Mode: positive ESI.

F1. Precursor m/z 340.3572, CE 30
intense, over 20%	340.357 [precursor],298.311 [C19H40NO+ (C3H6 lost)],62.060 [C2H8NO+]
moderate, 5 to 20%	267.925,157.061,167.165,84.097
Composition C22H46NO+; not identified further. A better scan would help confirm this. Estimated probability 0.96. The spectrum may be mixed. Retention time: 275 s.

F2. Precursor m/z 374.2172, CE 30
intense, over 20%	88.112 [C5H14N+],124.557,200.575
Ion formula probably C18H32NO7+. A better scan would help confirm this. Estimated probability 0.83. The spectrum may be mixed. Retention time: 276 s.

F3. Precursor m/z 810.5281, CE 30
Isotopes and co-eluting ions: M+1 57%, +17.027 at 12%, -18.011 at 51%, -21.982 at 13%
intense, over 20%	184.073 [C5H15NO4P+]
faint, up to 5%	86.096 [C5H12N+],125.000,185.076,810.519 [precursor],104.106
Likely formula C44H76NO10P ([M+H]+, ion C44H77NO10P+). Estimated probability 0.90. Retention time: 276 s.
Chance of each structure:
CCCCCCCCCCCCCCCC(=O)OCC(COP(=O)([O-])OCC[N+](C)(C)C)OC(=O)CCCC=CCC1C=CC(=O)C1=CC1OC1CCCCC as [M+H]+ 4%
CCCCCC=CC=CC(=O)CCCCCCCC(=O)OC(COC(=O)CCCCCCCCc1oc(CCC)c(C)c1C)COP(=O)(O)OCC[N+](C)(C)C as [M+H]+ 3%
CCC=CCC(O)C=CC=CCCCCCCCC(=O)OC(COC(=O)CCCCCCCCc1oc(CCC)c(C)c1C)COP(=O)(O)OCC[N+](C)(C)C as [M+H]+ 3%
CCC=CCC(O)C=CC=CCCCCCCCC(=O)OCC(COP(=O)(O)OCC[N+](C)(C)C)OC(=O)CCCCCCCCc1oc(CCC)c(C)c1C as [M+H]+ 3%
none of these 87%

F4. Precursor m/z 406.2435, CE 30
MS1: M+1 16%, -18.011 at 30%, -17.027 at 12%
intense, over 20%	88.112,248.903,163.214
Ion formula probably C19H36NO8+. A better scan would help confirm this. Retention time: 277 s.

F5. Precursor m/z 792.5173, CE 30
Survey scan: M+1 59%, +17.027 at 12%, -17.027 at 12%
intense, over 20%	184.073 [C5H15NO4P+]
faint, up to 5%	86.097,792.515 [precursor],125.000,185.077,252.135,642.146,234.940
Tentatively the lipid PC 36:7;O (C44H74NO9P, [M+H]+). Estimated probability 0.67. Retention time: 277 s.

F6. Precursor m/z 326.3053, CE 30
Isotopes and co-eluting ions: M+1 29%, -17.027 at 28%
intense, over 20%	326.305 [precursor],88.076 [C4H10NO+],88.112 [C5H14N+],61.369,113.736,66.509
Composition C20H40NO2+; not identified further. Estimated probability 0.99. Retention time: 277 s.

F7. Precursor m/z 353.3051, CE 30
intense, over 20%	141.126 [C9H17O+],69.070 [C5H9+],335.295 [C22H39O2+ (H2O lost)],123.118,100.129,109.101 [C8H13+],63.968
Ion formula probably C22H41O3+. Estimated probability 0.90. The spectrum may be mixed. Retention time: 277 s.
Chance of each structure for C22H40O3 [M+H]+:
5-hexyl-4-hydroxy-2-undecyl-2,3-dihydropyran-6-one, CCCCCCCCCCCC1CC(O)=C(CCCCCC)C(=O)O1 30%
CC(=O)OCCC(C)CCC1C(C)(O)CCC2C(C)(C)CCCC21C 12%
Tornabeatin C, CC(C)CCCCCCCCCCCCC=C1CC(C)(CO)OC1=O 6%
none of these 52%

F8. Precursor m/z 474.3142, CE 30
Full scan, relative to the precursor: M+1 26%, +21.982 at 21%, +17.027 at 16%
intense, over 20%	362.188 [C20H29NO3P+],418.252
moderate, 5 to 20%	306.126 [C16H21NO3P+],88.112 [C5H14N+]
faint, up to 5%	474.312 [precursor],363.189,59.060,123.081,250.063,376.763
Ion formula probably C28H45NO3P+. Estimated probability 0.72. Retention time: 277 s.
Chance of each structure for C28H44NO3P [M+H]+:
CC(C)(C)c1ccc(OP(N)(=O)Oc2ccc(C(C)(C)C)cc2C(C)(C)C)c(C(C)(C)C)c1 (in silico) 18%
none of these 82%

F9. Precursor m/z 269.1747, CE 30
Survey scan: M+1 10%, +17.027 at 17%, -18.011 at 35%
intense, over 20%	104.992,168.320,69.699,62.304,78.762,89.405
Ion formula probably C15H25O4+. A better scan would help confirm this. Much of the strong signal is not assigned to this ion. Retention time: 277 s.

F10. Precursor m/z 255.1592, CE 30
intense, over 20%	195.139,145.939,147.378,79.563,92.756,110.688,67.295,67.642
Ion formula probably C14H23O4+. A better scan would help confirm this. Much of the strong signal is not assigned to this ion. The spectrum may be mixed. Retention time: 277 s.

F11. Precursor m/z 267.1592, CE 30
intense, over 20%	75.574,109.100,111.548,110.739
Composition C15H23O4+; not identified further. A better scan would help confirm this. Much of the strong signal is not assigned to this ion. The spectrum may be mixed. Retention time: 277 s.

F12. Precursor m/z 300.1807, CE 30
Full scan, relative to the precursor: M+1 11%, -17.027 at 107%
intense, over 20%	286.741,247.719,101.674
Ion formula probably C15H26NO5+. A better scan would help confirm this. Much of the strong signal is not assigned to this ion. Retention time: 277 s.

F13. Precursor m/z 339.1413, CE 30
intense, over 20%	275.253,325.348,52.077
Composition C15H24NaO7+; not identified further. Another ion of the same compound would help confirm this. Much of the strong signal is not assigned to this ion. The spectrum may be mixed. Retention time: 277 s.

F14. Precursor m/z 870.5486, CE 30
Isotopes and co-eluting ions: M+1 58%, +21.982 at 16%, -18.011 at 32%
intense, over 20%	184.073 [C5H15NO4P+]
faint, up to 5%	124.999,870.556 [precursor],446.229,185.076,104.107,752.484
Ion formula probably C46H81NO12P+. Estimated probability 0.76. Retention time: 278 s.
Chance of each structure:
CCCCCC(O)C=CC1C(=O)CC(O)C1CCCCCCC(=O)OC(COC(=O)CCCCCCCCc1oc(CCC)c(C)c1C)COP(=O)(O)OCC[N+](C)(C)C as [M+H]+ 15%
CCCCCC(O)C=CC1C(=O)CC(O)C1CCCCCCC(=O)OCC(COP(=O)(O)OCC[N+](C)(C)C)OC(=O)CCCCCCCCc1oc(CCC)c(C)c1C as [M+H]+ 8%
CCC=CCC(C=CC1C2CC(OO2)C1CC=CCCCC(=O)OC(COC(=O)CCCCCCCC=CCCCCCCCC)COP(=O)([O-])OCC[N+](C)(C)C)OO as [M+H]+ 3%
none of these 74%

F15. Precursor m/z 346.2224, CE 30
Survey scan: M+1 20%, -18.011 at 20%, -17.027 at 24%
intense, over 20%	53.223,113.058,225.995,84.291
Ion formula probably C17H32NO6+. A better scan would help confirm this. Much of the strong signal is not assigned to this ion. Retention time: 278 s.

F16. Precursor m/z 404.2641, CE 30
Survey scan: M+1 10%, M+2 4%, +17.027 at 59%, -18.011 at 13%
intense, over 20%	123.117 [C9H15+],88.112 [C5H14N+],202.108 [C9H16NO4+],143.093,123.081 [C8H11O+],297.319,99.044 [C5H7O2+],193.140,246.889
Ion formula probably C20H38NO7+. A better scan would help confirm this. Estimated probability 0.88. Retention time: 278 s.

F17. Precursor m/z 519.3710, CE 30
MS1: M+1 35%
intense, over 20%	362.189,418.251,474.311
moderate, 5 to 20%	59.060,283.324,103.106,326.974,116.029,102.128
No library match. Formula: undetermined. Low-mass fragments fit 102.128 C6H16N+, 59.060 C2H7N2+. Retention time: 278 s.

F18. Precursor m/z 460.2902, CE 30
intense, over 20%	119.086 [C9H11+],88.112,59.060,102.128,135.080 [C9H11O+],113.937,122.002,73.954,67.964
Ion formula probably C23H42NO8+. The call may need more than this one scan. Estimated probability 0.64. The spectrum may be mixed. Retention time: 279 s.

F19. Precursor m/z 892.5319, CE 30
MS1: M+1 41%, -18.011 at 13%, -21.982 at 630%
intense, over 20%	184.073
moderate, 5 to 20%	591.407,709.483,146.982 [C2H5NaO4P+],833.467,605.421
faint, up to 5%	649.453,300.043
Ion formula probably C46H80NNaO12P+. Another ion of the same compound would help confirm this. Estimated probability 0.79. Retention time: 279 s.

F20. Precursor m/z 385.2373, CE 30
intense, over 20%	367.227 [C24H31O3+ (H2O lost)],339.231 [C23H31O2+ (CH2O2 lost)],97.065 [C6H9O+],109.065 [C7H9O+],123.042
moderate, 5 to 20%	255.120,88.112,184.075,311.163 [C20H23O3+ (C4H10O lost)],96.918,325.213,291.796
Likely formula C24H32O4 ([M+H]+, ion C24H33O4+). Class: Steroids and steroid derivatives. Estimated probability 0.88. The spectrum may be mixed. Retention time: 279 s.

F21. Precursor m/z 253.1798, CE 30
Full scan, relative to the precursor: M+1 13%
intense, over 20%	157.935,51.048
Ion formula probably C15H25O3+. A better scan would help confirm this. Retention time: 279 s.

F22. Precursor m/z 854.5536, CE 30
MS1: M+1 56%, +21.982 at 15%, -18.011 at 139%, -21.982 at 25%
intense, over 20%	184.073 [C5H15NO4P+]
faint, up to 5%	854.552 [precursor],185.076,124.999,104.107
Ion formula probably C46H81NO11P+. Estimated probability 0.72. Retention time: 279 s.

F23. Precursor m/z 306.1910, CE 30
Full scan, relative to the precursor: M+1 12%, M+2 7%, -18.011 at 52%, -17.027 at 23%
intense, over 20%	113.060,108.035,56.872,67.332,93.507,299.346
Ion formula probably C14H28NO6+. A better scan would help confirm this. Much of the strong signal is not assigned to this ion. Retention time: 280 s.

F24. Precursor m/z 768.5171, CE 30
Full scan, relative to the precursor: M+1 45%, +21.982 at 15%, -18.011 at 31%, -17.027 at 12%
intense, over 20%	184.073 [C5H15NO4P+]
faint, up to 5%	185.077,86.097,195.963
Likely the lipid PC 34:5;O (C42H74NO9P, [M+H]+). Estimated probability 0.82. Retention time: 280 s.

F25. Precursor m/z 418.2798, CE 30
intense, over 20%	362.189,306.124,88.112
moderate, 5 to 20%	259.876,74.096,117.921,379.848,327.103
Ion formula probably C21H40NO7+. A better scan would help confirm this. Much of the strong signal is not assigned to this ion. The spectrum may be mixed. Retention time: 280 s.

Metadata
Sample origin: Caenorhabditis elegans
Mass spectrometer: Thermo Orbitrap ID-X Tribrid
Method: positive mode lipidomics, C18
Time: day 1 adult
Genotype: osm-8(dr170) ptr-23(dr180) double mutant
Material: whole worms (day 1 adults)
Medium: NGM plates with OP50, 51 mM NaCl
Sample metadata: sample source: C.Elegans tissue
Data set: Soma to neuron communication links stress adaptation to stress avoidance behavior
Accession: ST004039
